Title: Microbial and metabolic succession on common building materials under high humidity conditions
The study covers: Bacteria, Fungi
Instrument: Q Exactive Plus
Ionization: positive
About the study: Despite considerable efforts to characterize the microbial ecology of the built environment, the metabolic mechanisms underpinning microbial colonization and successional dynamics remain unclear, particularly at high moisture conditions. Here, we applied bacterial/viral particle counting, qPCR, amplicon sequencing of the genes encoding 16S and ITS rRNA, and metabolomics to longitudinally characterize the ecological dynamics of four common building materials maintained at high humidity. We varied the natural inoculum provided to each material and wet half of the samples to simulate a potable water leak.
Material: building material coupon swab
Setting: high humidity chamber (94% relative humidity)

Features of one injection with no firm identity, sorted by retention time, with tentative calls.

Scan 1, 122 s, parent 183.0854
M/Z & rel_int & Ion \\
69.034 & 9999 & C4H5O+ \\
104.107 & 5165 &  \\
83.049 & 2120 & C5H7O+ \\
85.029 & 1722 & C4H5O2+ \\
111.044 & 1661 & C6H7O2+ \\
99.044 & 1315 & C5H7O2+ \\
147.065 & 1172 & C6H11O4+ \\
87.045 & 1015 & C4H7O2+ \\
129.055 & 846 & C6H9O3+ \\
61.029 & 512 & C2H5O2+ \\
57.034 & 497 & C3H5O+ \\
136.076 & 419 &  \\
71.050 & 284 &  \\
81.034 & 260 &  \\
Result: Likely Mannitol, OCC(O)C(O)C(O)C(O)CO or a close isomer (C6H14O6, [M+H]+). Class: Organooxygen compounds.
Candidates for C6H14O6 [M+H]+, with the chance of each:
Mannitol, OCC(O)C(O)C(O)C(O)CO (0.88)
something else (0.12)

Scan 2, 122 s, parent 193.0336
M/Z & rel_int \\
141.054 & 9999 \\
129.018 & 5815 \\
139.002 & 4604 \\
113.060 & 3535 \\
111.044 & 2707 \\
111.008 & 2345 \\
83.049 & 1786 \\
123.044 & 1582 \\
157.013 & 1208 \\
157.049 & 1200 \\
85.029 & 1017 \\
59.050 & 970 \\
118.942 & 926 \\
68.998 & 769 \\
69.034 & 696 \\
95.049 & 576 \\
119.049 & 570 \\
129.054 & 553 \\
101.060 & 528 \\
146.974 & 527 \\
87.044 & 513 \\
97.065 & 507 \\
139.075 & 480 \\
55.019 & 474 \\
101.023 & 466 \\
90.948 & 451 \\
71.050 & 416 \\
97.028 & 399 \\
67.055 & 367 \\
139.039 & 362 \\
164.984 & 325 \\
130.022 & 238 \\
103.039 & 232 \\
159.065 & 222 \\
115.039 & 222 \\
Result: Likely formula C6H8O7 ([M+H]+, ion C6H9O7+).

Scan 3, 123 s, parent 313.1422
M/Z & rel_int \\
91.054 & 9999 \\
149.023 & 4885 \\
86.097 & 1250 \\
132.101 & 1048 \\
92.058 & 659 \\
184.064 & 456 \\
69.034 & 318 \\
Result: Fragments with one fitting formula: 91.054 C7H7+, 86.097 C5H12N+. Commonly read as 91.054 (benzyl or tropylium), though other structures fit.

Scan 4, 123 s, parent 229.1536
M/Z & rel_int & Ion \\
116.070 & 9999 & C5H10NO2+ \\
127.032 & 6127 &  \\
86.097 & 5883 & C5H12N+ \\
186.105 & 4470 &  \\
70.066 & 3003 & C4H8N+ \\
60.081 & 1781 & C3H10N+ \\
229.156 & 1249 & C11H21N2O3+ precursor \\
85.029 & 649 & C4H5O2+ \\
117.074 & 372 &  \\
184.064 & 350 &  \\
69.070 & 205 &  \\
Result: Tentatively H-Ile-Pro-OH, CCC(C)C(N)C(=O)N1CCCC1C(=O)O or a related isomer (C11H20N2O3, [M+H]+). Class: Carboxylic acids and derivatives.
Candidates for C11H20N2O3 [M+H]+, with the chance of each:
H-Ile-Pro-OH, CCC(C)C(N)C(=O)N1CCCC1C(=O)O (0.15)
Leucylproline, CC(C)CC(N)C(=O)N1CCCC1C(=O)O (0.09)
something else (0.76)

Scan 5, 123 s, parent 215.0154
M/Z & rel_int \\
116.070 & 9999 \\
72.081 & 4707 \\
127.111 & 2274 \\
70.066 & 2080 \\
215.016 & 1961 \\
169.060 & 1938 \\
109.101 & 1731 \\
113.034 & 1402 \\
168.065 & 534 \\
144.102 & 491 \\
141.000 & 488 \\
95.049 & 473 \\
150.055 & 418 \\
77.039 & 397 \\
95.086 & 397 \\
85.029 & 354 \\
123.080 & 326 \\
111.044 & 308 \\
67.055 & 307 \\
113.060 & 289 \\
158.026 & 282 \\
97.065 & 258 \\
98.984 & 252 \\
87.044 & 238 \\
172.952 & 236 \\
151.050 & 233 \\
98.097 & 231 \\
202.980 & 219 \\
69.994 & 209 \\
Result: Not annotated.

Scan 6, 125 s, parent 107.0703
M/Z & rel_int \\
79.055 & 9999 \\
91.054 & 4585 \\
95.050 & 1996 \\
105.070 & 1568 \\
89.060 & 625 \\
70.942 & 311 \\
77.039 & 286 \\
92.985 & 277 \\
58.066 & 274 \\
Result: Ion formula C4H11O3+; adduct and structure open. This scan alone may not settle the call. Much of the strong signal is not assigned to this ion.

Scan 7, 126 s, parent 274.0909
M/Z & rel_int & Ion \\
130.049 & 9999 & C5H8NO3+ \\
238.070 & 5898 & C11H12NO5+ \\
97.029 & 5746 & C5H5O2+ \\
208.060 & 4108 & C10H10NO4+ \\
192.065 & 3779 & C10H10NO3+ \\
84.045 & 3601 & C4H6NO+ \\
86.097 & 3310 & C5H12N+ \\
274.093 & 3086 & C11H16NO7+ precursor \\
142.050 & 2152 & C6H8NO3+ \\
72.081 & 2114 & C4H10N+ \\
256.083 & 2055 &  \\
196.061 & 2027 & C9H10NO4+ \\
114.055 & 1915 & C5H8NO2+ \\
129.102 & 1830 &  \\
70.066 & 1780 & C4H8N+ \\
141.054 & 992 & C7H9O3+ \\
114.091 & 990 & C6H12NO+ \\
109.029 & 846 & C6H5O2+ \\
226.071 & 812 & C10H12NO5+ \\
116.070 & 767 & C5H10NO2+ \\
98.985 & 682 &  \\
154.050 & 666 & C7H8NO3+ \\
164.071 & 598 & C9H10NO2+ \\
115.087 & 540 &  \\
83.049 & 528 & C5H7O+ \\
157.133 & 522 &  \\
155.178 & 514 &  \\
69.034 & 512 & C4H5O+ \\
85.028 & 497 & C4H5O2+ \\
232.906 & 490 &  \\
64.924 & 421 &  \\
144.100 & 419 &  \\
67.055 & 417 & C5H7+ \\
51.055 & 342 &  \\
61.937 & 339 &  \\
Result: Tentative composition C11H16NO7+. This scan alone may not settle the call.

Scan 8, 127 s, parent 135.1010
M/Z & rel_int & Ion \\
73.065 & 9999 & C4H9O+ (piece *CCOCC) \\
69.034 & 4128 & C4H5O+ \\
89.060 & 1952 & C4H9O2+ \\
57.034 & 1614 & C3H5O+ \\
107.049 & 842 &  \\
99.044 & 787 &  \\
73.029 & 689 & C3H5O2+ \\
95.049 & 689 &  \\
59.050 & 638 & C3H7O+ \\
91.054 & 463 &  \\
71.050 & 413 & C4H7O+ \\
107.085 & 354 &  \\
117.054 & 353 &  \\
117.091 & 282 &  \\
74.068 & 269 &  \\
71.013 & 258 &  \\
81.070 & 232 &  \\
79.054 & 224 &  \\
61.029 & 223 &  \\
Result: [M+H]+ of C6H14O3, probably 2-(2-Ethoxyethoxy)ethanol, CCOCCOCCO. Class: Organooxygen compounds.
Candidates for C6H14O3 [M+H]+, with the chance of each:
2-(2-Ethoxyethoxy)ethanol, CCOCCOCCO (0.77)
something else (0.23)

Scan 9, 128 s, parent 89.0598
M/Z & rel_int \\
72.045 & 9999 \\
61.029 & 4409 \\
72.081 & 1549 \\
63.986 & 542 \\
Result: Ion formula C4H9O2+; adduct and structure open. This scan alone may not settle the call. Much of the strong signal is not assigned to this ion.

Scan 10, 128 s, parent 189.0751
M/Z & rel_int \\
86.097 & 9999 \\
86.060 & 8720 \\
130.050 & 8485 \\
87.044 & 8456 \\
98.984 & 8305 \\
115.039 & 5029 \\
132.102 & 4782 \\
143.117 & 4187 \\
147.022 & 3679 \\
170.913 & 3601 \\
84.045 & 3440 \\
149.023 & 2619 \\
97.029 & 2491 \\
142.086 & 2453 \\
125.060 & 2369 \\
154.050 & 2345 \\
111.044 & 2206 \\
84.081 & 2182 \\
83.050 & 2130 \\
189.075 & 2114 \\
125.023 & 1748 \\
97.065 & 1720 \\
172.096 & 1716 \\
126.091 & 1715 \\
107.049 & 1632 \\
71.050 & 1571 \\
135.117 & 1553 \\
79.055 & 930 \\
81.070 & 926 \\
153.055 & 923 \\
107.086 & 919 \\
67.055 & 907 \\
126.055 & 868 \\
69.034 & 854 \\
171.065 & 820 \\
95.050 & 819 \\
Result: Mass differences fit CH2O2 + H2O to 125.060. Fragments with one fitting formula: 130.050 C5H8NO3+, 126.091 C7H12NO+, 126.055 C6H8NO2+, 125.060 C7H9O2+, 115.039 C5H7O3+, 111.044 C6H7O2+, 97.065 C6H9O+, 97.029 C5H5O2+, 95.050 C6H7O+, 87.044 C4H7O2+, 86.060 C4H8NO+, 84.081 C5H10N+, 84.045 C4H6NO+, 83.050 C5H7O+, 81.070 C6H9+, 79.055 C6H7+, 71.050 C4H7O+, 69.034 C4H5O+, 67.055 C5H7+. Commonly read as 84.081 (lysine or pipecolate immonium), 84.045 (glutamate or glutamine fragment), though other structures fit.

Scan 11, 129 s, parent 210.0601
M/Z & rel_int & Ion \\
129.018 & 9999 & C5H5O4+ \\
139.002 & 4802 &  \\
157.013 & 2807 & C6H5O5+ \\
111.008 & 2355 & C5H3O3+ \\
85.029 & 1600 & C4H5O2+ \\
147.028 & 1315 & C5H7O5+ \\
175.024 & 608 & C6H7O6+ \\
81.034 & 515 & C5H5O+ \\
103.039 & 399 &  \\
130.021 & 353 &  \\
Result: [M+NH4]+ of C6H8O7, probably Citric acid, O=C(O)CC(O)(CC(=O)O)C(=O)O. Class: Carboxylic acids and derivatives.
Candidates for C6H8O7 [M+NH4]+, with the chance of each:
Citric acid, O=C(O)CC(O)(CC(=O)O)C(=O)O (0.81)
something else (0.19)

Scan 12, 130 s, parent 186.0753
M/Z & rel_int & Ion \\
138.054 & 9999 & C7H8NO2+ \\
107.086 & 8451 &  \\
140.070 & 8310 & C7H10NO2+ \\
104.107 & 5947 &  \\
186.076 & 5634 & C8H12NO4+ precursor \\
144.065 & 5512 & C6H10NO3+ \\
123.116 & 5097 &  \\
81.070 & 4858 & C6H9+ \\
81.034 & 4755 & C5H5O+ \\
109.101 & 4699 &  \\
126.055 & 4099 & C6H8NO2+ \\
93.070 & 3845 & C7H9+ \\
127.039 & 3444 & C6H7O3+ \\
133.101 & 3322 &  \\
67.055 & 3237 & C5H7+ \\
95.086 & 3193 & C7H11+ \\
85.029 & 3176 & C4H5O2+ \\
141.054 & 3100 & C7H9O3+ \\
95.049 & 2968 & C6H7O+ \\
151.111 & 2800 &  \\
126.091 & 2749 &  \\
109.028 & 2715 & C6H5O2+ \\
151.075 & 2715 &  \\
109.065 & 2383 & C7H9O+ \\
98.060 & 2278 & C5H8NO+ \\
168.065 & 2270 & C8H10NO3+ \\
88.040 & 2256 & C3H6NO2+ \\
123.080 & 2181 &  \\
169.122 & 2107 &  \\
84.045 & 2063 & C4H6NO+ \\
83.086 & 2060 & C6H11+ \\
169.049 & 1999 & C8H9O4+ \\
116.070 & 1954 & C5H10NO2+ \\
69.070 & 1926 & C5H9+ \\
71.049 & 1867 & C4H7O+ \\
84.081 & 1794 & C5H10N+ \\
Result: Ion formula C8H12NO4+; adduct and structure open. This scan alone may not settle the call.

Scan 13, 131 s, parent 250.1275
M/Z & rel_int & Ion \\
138.055 & 9999 & C7H8NO2+ \\
149.023 & 2859 &  \\
144.065 & 2090 & C6H10NO3+ \\
126.055 & 2081 & C6H8NO2+ \\
161.095 & 1402 &  \\
168.064 & 966 &  \\
84.045 & 879 & C4H6NO+ \\
186.076 & 781 & C8H12NO4+ \\
59.050 & 759 & C3H7O+ \\
136.062 & 623 &  \\
69.034 & 561 & C4H5O+ \\
99.044 & 348 &  \\
151.074 & 333 &  \\
98.060 & 326 &  \\
139.058 & 324 &  \\
118.077 & 319 &  \\
177.055 & 315 &  \\
204.086 & 283 &  \\
109.065 & 271 &  \\
120.057 & 271 &  \\
130.049 & 257 &  \\
96.045 & 244 &  \\
197.081 & 243 &  \\
98.984 & 223 &  \\
86.097 & 220 &  \\
169.086 & 218 &  \\
179.069 & 216 &  \\
Result: [M+H]+ of C10H19NO6; best candidate, uncertain: CCOC1OC(CO)C(O)C(O)C1NC(C)=O. Class: Organooxygen compounds.
Candidates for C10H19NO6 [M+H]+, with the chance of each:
CCOC1OC(CO)C(O)C(O)C1NC(C)=O (0.63)
something else (0.37)

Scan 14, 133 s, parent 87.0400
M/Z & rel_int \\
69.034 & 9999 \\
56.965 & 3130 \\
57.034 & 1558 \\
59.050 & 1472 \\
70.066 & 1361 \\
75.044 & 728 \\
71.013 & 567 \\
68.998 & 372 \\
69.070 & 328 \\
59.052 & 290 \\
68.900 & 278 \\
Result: Not annotated.

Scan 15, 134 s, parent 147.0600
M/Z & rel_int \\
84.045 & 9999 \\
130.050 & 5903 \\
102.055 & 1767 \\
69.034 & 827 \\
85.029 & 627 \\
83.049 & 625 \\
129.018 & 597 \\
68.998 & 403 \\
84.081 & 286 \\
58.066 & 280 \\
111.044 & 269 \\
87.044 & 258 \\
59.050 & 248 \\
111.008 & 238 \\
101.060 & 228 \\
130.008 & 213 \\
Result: Fragments with one fitting formula: 84.045 C4H6NO+, 83.049 C5H7O+, 69.034 C4H5O+. Commonly read as 84.045 (glutamate or glutamine fragment), though other structures fit.

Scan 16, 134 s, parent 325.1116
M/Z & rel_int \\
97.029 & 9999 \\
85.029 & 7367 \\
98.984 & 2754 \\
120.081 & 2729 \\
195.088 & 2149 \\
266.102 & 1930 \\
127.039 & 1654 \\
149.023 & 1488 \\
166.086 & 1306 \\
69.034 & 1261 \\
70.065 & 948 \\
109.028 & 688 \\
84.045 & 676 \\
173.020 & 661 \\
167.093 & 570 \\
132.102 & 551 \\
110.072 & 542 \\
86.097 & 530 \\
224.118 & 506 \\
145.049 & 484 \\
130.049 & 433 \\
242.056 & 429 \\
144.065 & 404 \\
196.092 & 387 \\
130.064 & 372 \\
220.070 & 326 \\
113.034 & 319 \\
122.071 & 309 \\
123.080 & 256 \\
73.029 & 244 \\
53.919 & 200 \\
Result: Fragments with one fitting formula: 132.102 C6H14NO2+, 127.039 C6H7O3+, 120.081 C8H10N+, 109.028 C6H5O2+, 97.029 C5H5O2+, 86.097 C5H12N+, 85.029 C4H5O2+, 84.045 C4H6NO+, 70.065 C4H8N+, 69.034 C4H5O+. Commonly read as 120.081 (phenylalanine immonium), though other structures fit. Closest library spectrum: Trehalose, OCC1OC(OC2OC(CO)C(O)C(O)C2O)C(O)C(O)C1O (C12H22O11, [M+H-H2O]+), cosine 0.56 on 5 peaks; too weak to name it.
